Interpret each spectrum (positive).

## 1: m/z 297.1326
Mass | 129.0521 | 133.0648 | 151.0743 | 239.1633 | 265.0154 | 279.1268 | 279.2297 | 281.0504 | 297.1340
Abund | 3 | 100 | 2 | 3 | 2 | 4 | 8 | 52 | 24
Ion formula probably C15H21O6+. May be an in-source fragment. tR 1138 s.
Peak assignments: 133.0648 C9H9O+ loss of C6H12O5 | 297.1340 C15H21O6+ (precursor)

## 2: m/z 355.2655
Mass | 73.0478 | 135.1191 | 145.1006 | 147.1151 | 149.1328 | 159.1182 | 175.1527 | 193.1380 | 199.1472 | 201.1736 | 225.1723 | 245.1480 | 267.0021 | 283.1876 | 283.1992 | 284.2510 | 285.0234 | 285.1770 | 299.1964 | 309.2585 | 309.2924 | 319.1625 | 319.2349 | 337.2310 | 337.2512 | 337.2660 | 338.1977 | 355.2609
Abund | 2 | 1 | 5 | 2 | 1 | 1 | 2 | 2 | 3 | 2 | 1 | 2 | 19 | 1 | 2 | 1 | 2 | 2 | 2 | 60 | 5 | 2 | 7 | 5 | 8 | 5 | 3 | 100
Ion formula probably C24H35O2+. A better scan would help confirm this. tR 1139 s.
Peak assignments: 145.1006 C11H13+ | 199.1472 C15H19+ loss of C9H16O2 | 309.2585 C23H33+ loss of CH2O2 | 337.2512 C24H33O+ loss of H2O | 355.2609 C24H35O2+ (precursor)

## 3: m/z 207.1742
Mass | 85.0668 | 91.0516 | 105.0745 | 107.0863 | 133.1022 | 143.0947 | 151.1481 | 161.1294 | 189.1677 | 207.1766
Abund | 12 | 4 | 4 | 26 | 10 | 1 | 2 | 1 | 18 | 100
The ion is C14H23O+. A better scan would help confirm this. tR 1140 s.

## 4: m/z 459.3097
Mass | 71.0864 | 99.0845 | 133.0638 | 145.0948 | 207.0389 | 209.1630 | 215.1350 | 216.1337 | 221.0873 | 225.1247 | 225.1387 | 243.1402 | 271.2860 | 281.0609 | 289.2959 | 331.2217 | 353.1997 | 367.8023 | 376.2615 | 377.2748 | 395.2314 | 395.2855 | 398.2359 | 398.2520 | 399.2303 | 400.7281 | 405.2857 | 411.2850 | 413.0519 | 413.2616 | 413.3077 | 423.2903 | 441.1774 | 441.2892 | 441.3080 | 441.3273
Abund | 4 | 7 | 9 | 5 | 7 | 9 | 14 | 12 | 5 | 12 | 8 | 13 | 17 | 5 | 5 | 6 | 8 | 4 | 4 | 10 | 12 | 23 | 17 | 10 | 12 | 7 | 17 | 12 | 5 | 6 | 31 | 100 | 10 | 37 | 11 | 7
Ion formula probably C28H43O5+. A better scan would help confirm this. tR 1141 s.

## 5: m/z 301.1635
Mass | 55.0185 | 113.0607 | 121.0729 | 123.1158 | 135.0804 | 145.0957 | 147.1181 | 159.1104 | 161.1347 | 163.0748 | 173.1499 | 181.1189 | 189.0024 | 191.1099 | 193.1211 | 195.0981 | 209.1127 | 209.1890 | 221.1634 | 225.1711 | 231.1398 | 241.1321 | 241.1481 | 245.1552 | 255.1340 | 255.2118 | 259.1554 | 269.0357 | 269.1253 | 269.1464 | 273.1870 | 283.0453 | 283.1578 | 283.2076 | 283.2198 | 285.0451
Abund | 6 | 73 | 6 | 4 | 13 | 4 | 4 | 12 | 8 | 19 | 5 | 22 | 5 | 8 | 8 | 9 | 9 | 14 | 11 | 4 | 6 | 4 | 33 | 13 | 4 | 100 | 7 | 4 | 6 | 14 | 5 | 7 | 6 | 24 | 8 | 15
Ion formula probably C15H25O6+. This ion alone may not settle the call. tR 1142 s.

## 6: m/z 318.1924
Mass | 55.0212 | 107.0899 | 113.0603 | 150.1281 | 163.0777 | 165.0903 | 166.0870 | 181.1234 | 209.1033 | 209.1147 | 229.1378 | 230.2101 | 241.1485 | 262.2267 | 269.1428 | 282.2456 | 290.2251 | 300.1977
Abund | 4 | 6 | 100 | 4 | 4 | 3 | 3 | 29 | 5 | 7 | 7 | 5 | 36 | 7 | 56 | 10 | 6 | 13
C15H28NO6+; most likely C15H24O6 as [M+NH4]+. No structure assigned. A better scan would help confirm this. tR 1142 s.
Peak assignments: 113.0603 C6H9O2+ | 150.1281 C10H16N+ loss of C5H12O6 | 181.1234 C11H17O2+ loss of C4H11NO4 | 209.1033 C8H17O6+ loss of C7H11N | 230.2101 C13H28NO2+ loss of C2O4

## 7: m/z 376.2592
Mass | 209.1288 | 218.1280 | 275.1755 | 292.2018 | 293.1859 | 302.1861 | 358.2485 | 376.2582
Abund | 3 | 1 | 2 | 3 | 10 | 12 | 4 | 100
Likely CC(C)(C)C(=O)Nc1cc(NC(=O)C(C)(C)C)cc(NC(=O)C(C)(C)C)c1 (C21H33N3O3, [M+H]+). Class: Benzene and substituted derivatives. tR 1142 s.
Ranked candidates for C21H33N3O3 [M+H]+: CC(C)(C)C(=O)Nc1cc(NC(=O)C(C)(C)C)cc(NC(=O)C(C)(C)C)c1 (0.76) | not listed (0.24)
Peak assignments: 209.1288 C11H17N2O2+ loss of C10H17NO | 218.1280 C12H16N3O+ loss of C9H18O2 | 275.1755 C16H23N2O2+ (*c1cc(NC(=O)C(C)(C)C)cc(NC(=O)C(C)(C)C)c1) | 292.2018 C16H26N3O2+ (*Nc1cc(NC(=O)C(C)(C)C)cc(NC(=O)C(C)(C)C)c1) | 293.1859 C16H25N2O3+ loss of C5H9N | 302.1861 C17H24N3O2+ loss of C4H10O | 358.2485 C21H32N3O2+ loss of H2O | 376.2582 C21H34N3O3+ (precursor)

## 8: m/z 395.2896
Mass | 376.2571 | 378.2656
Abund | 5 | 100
Formula candidates: C22H39N2O4+, score 0.78. Top candidate: [M+H]+ of C22H38N2O4. Losses from the precursor: NH3 to 378.2656. tR 1142 s.

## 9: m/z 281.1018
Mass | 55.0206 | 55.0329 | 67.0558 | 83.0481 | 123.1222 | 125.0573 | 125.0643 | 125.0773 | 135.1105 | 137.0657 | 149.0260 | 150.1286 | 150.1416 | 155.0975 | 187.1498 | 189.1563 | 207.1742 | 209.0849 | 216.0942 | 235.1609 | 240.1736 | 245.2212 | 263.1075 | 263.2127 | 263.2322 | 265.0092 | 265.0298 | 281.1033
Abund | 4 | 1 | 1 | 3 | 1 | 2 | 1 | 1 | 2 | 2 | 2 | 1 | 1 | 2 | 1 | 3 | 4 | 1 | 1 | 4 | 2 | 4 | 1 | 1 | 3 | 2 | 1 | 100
Fragments with one fitting formula: 67.0558 C5H7+. tR 1143 s.

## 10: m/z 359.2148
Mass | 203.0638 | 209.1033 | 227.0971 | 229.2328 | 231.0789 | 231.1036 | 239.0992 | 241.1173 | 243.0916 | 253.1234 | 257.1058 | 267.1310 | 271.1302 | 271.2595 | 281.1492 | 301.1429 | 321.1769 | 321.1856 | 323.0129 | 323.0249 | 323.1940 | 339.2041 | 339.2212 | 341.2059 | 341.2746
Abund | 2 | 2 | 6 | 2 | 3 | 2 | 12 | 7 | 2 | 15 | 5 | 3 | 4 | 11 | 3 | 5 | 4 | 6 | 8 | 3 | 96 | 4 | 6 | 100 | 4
Ion formula probably C20H32NaO4+. A better scan would help confirm this. tR 1143 s.

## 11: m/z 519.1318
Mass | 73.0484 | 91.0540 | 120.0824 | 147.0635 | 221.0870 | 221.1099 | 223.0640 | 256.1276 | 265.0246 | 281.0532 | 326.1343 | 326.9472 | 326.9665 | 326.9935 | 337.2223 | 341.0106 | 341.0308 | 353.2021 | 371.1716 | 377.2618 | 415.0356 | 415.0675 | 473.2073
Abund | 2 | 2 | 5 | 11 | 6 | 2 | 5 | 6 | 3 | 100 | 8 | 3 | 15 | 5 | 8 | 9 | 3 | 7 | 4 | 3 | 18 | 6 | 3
Likely siloxane background ion. tR 1144 s.

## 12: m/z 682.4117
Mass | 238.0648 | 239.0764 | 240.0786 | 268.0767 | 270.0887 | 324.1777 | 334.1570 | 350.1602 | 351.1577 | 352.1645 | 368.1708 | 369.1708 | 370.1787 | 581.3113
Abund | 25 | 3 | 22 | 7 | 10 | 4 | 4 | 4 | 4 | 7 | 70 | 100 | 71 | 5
Formula candidates: C36H60NO11+, score 0.10; C34H61NNaO11+, score 0.08. tR 1146 s.

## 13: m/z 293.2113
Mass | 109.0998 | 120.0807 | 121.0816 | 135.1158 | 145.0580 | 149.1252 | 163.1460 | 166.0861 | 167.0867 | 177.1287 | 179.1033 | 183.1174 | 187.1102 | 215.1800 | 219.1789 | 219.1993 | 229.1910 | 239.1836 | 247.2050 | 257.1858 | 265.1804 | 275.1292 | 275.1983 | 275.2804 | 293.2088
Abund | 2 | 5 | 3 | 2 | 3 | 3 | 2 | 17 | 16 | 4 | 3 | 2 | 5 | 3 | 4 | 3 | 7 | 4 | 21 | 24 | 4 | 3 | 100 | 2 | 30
C18H29O3+; most likely C18H28O3 as [M+H]+. No structure assigned. tR 1150 s.
Peak assignments: 247.2050 C17H27O+ loss of CH2O2 | 275.1983 C18H27O2+ loss of H2O | 293.2088 C18H29O3+ (precursor)

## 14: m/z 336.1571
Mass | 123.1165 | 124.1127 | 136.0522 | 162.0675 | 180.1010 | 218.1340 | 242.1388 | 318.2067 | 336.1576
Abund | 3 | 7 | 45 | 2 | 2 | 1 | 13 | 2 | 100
Formula candidates: C14H27NO6P+, score 0.47. Fragments with one fitting formula: 124.1127 C8H14N+. tR 1151 s.

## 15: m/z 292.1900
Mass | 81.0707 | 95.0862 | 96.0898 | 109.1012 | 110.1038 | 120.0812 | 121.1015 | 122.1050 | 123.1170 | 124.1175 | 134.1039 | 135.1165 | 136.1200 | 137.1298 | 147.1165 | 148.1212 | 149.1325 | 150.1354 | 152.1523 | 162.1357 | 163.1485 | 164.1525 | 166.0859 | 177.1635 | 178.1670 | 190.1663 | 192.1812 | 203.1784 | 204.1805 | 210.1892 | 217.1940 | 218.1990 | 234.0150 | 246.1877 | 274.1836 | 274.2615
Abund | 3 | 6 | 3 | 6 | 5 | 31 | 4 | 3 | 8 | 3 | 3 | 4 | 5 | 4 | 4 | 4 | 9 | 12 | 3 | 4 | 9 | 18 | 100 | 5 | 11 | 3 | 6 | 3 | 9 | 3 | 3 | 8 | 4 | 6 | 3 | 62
Tentatively Phe-C8:0, CCCCCCCC(=O)NC(Cc1ccccc1)C(=O)O or a related isomer (C17H25NO3, [M+H]+). Class: Carboxylic acids and derivatives. tR 1152 s.
Ranked candidates for C17H25NO3 [M+H]+: Phe-C8:0, CCCCCCCC(=O)NC(Cc1ccccc1)C(=O)O (0.31) | CCC(C)CCCC(=O)NC(Cc1ccccc1)C(=O)O (in silico) (0.03) | CC(C)CCCCC(=O)NC(Cc1ccccc1)C(=O)O (in silico) (0.03) | not listed (0.63)
Peak assignments: 95.0862 C7H11+ loss of C10H15NO3 | 109.1012 C8H13+ loss of C9H13NO3 | 120.0812 C8H10N+ loss of C9H16O3 | 123.1170 C9H15+ loss of C8H11NO3 | 135.1165 C10H15+ loss of C7H11NO3 | 147.1165 C11H15+ loss of C6H11NO3 | 149.1325 C11H17+ loss of C6H9NO3 | 163.1485 C12H19+ loss of C5H7NO3 | 166.0859 C9H12NO2+ loss of C8H14O | 177.1635 C13H21+ loss of C4H5NO3 | 246.1877 C16H24NO+ loss of CH2O2

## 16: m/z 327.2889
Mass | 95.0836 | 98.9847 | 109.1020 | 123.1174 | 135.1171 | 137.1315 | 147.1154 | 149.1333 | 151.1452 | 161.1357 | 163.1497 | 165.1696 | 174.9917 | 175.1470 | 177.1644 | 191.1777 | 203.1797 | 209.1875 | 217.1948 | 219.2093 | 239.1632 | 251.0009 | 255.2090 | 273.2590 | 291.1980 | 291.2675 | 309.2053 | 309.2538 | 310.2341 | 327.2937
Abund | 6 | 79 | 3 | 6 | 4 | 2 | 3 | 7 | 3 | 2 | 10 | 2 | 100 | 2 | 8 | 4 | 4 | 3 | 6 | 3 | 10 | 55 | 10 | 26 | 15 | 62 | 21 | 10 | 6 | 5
The ion is C20H39O3+. This ion alone may not settle the call. Some main peaks are unassigned, so the spectrum may be mixed. tR 1152 s.

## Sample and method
Acquired on: TripleTOF 5600
This injection: method: TripleTOF 5600+ positive, Phenyl-Hexyl nanoLC; material: culture medium; run type: medium control; treatment: 1 M NaCl (optimal)
Study: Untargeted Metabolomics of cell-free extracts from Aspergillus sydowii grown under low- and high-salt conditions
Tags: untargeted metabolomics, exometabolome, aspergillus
